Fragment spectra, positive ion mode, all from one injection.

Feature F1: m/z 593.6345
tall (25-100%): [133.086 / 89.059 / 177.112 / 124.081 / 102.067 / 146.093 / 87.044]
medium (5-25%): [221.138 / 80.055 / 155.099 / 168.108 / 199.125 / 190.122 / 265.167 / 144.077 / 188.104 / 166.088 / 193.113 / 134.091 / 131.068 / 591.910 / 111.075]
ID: Fragments with one fitting formula: 133.086 C6H13O3+, 89.059 C4H9O2+, 87.044 C4H7O2+. It comes off at 4.4 min.

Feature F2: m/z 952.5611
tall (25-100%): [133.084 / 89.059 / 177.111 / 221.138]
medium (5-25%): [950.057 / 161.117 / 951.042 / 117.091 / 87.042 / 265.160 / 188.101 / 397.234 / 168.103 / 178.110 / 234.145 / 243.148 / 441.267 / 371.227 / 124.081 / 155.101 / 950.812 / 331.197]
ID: Tentative composition C52H83KNO12+. This ion alone may not settle the call. It comes off at 4.4 min.

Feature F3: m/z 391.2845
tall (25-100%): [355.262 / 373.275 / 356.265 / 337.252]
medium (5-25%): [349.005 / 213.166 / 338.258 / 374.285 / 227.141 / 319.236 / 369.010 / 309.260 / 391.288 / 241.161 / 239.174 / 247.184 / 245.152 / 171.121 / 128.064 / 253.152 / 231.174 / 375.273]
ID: Precursor loses 2 H2O to 355.262, 3 H2O to 337.252. Fragments: 355.262 C24H35O2+, 337.252 C24H33O+, 245.152 C16H21O2+. Ion formula C24H39O4+; adduct and structure open. It comes off at 4.9 min.

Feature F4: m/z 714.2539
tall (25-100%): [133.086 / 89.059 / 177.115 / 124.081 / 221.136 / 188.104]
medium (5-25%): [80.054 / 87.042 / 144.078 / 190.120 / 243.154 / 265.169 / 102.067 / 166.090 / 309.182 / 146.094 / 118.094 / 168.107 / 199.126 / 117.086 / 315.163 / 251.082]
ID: Fragments with one fitting formula: 133.086 C6H13O3+, 89.059 C4H9O2+. It comes off at 4.4 min.

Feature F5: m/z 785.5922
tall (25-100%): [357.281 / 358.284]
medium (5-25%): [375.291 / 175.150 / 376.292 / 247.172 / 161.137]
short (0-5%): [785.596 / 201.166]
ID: Ion formula C48H81O8+; adduct and structure open. This scan alone may not settle the call. It comes off at 5.2 min.

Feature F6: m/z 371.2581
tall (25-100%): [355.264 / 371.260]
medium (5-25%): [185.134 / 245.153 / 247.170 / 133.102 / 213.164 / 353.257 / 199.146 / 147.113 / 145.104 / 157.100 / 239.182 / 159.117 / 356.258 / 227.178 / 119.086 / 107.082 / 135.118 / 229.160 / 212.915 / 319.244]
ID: Ion formula C24H35O3+; adduct and structure open. This scan alone may not settle the call. It comes off at 4.5 min.

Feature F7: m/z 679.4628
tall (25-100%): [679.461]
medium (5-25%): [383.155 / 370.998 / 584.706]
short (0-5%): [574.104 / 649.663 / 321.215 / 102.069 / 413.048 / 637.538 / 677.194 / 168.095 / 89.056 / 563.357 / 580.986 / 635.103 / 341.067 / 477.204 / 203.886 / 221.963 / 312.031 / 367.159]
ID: Tentative composition C33H68NaO12+. This ion alone may not settle the call. It comes off at 5.2 min.

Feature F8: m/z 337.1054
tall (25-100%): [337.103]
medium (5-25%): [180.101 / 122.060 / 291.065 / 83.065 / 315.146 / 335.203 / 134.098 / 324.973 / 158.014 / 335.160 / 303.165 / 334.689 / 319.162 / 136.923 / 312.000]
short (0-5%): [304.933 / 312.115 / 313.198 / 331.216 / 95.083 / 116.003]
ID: Ion formula C18H18NaO5+; adduct and structure open. This ion alone may not settle the call. It comes off at 4.7 min.

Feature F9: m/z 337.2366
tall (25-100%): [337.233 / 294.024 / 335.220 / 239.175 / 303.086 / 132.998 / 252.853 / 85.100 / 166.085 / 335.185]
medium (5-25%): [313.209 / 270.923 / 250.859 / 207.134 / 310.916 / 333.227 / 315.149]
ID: Tentative composition C20H33O4+. This scan alone may not settle the call. It comes off at 5.1 min.

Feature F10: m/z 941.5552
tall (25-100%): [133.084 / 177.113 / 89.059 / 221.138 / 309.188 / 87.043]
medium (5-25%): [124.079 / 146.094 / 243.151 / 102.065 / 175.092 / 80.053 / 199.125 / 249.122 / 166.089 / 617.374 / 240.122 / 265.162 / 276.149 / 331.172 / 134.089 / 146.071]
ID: Fragments with one fitting formula: 146.071 C8H8N3+, 89.059 C4H9O2+. It comes off at 4.3 min.

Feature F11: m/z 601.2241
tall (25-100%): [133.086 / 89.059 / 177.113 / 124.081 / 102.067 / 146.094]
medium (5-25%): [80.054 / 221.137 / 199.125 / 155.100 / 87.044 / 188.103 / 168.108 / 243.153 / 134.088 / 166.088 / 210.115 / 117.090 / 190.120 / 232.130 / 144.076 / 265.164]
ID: Fragments with one fitting formula: 133.086 C6H13O3+, 89.059 C4H9O2+, 87.044 C4H7O2+. It comes off at 4.4 min.

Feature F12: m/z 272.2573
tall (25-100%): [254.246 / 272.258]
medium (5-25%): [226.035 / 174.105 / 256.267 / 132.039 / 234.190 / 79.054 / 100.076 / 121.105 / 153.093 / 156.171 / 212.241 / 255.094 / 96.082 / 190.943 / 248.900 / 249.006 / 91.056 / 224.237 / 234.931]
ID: Precursor loses H2O to 254.246. Ion formula C16H34NO2+; adduct and structure open. This scan alone may not settle the call. (p = 0.95). It comes off at 4.9 min.

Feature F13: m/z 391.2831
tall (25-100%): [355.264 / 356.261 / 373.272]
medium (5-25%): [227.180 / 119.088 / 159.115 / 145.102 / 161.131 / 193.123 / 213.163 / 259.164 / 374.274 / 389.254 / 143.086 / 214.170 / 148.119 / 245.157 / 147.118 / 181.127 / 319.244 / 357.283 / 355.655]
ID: Precursor loses H2O to 373.272. Ion formula C24H39O4+; adduct and structure open. This scan alone may not settle the call. It comes off at 4.5 min.

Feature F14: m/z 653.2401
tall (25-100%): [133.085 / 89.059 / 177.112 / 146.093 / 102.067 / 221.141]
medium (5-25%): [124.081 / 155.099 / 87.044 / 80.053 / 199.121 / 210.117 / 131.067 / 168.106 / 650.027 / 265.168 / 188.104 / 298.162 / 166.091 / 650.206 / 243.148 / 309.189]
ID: Fragments with one fitting formula: 89.059 C4H9O2+, 87.044 C4H7O2+. It comes off at 4.4 min.

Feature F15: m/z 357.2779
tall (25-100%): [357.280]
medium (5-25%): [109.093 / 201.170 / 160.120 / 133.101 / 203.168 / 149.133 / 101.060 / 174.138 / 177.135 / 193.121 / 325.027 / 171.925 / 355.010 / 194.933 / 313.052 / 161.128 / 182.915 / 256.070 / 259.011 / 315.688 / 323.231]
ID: Ion formula C24H37O2+; adduct and structure open. This scan alone may not settle the call. It comes off at 4.4 min.

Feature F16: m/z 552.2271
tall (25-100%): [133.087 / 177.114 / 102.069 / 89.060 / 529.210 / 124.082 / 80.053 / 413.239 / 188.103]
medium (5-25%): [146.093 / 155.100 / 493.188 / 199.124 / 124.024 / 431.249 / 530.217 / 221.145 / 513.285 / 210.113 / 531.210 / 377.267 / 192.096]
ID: Fragments with one fitting formula: 89.060 C4H9O2+. It comes off at 4.4 min.

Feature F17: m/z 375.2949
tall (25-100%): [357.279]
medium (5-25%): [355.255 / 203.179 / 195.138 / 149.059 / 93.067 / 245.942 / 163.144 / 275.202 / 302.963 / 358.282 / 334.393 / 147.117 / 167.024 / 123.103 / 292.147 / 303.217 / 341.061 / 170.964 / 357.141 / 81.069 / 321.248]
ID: Fragments with one fitting formula: 81.069 C6H9+. It comes off at 4.7 min.

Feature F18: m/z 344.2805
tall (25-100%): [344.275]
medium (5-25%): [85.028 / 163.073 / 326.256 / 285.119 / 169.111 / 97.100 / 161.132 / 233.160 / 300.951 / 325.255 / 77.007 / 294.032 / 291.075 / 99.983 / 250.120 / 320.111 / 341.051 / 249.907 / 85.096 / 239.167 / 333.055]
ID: Fragments with one fitting formula: 97.100 C7H13+, 85.028 C4H5O2+. It comes off at 4.9 min.

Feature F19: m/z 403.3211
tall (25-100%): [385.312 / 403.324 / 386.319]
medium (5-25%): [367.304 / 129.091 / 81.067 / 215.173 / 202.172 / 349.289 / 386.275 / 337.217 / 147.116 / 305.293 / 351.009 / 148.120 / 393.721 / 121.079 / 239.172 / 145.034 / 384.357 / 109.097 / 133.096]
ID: Ion formula C26H43O3+; adduct and structure open. This scan alone may not settle the call. It comes off at 4.5 min.

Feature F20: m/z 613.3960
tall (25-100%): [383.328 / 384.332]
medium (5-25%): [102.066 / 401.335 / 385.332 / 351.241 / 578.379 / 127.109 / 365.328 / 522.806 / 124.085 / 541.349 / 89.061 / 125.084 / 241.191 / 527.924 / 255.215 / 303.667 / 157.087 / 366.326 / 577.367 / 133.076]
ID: Ion formula C33H57O10+; adduct and structure open. This scan alone may not settle the call. It comes off at 4.8 min.

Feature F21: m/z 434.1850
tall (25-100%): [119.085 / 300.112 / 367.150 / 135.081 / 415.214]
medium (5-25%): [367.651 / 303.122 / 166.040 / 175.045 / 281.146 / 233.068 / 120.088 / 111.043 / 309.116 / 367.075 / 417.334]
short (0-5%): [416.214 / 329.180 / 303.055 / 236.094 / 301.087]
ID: Fragments with one fitting formula: 135.081 C9H11O+, 119.085 C9H11+. It comes off at 5.1 min.

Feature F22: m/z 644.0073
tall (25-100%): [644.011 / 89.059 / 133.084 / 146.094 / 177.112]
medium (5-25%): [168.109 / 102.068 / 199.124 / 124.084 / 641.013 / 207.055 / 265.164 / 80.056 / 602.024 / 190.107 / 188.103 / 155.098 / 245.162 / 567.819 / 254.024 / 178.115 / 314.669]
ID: Fragments with one fitting formula: 89.059 C4H9O2+. It comes off at 4.5 min.

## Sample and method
Source: Homo sapiens
MS platform: impact
Time: day 6
Material: feces
Clinical group: healthy
Extract: ethanol-water (9:1)
Method: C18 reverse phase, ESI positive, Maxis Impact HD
Title: Malawi Legume Study
Accession: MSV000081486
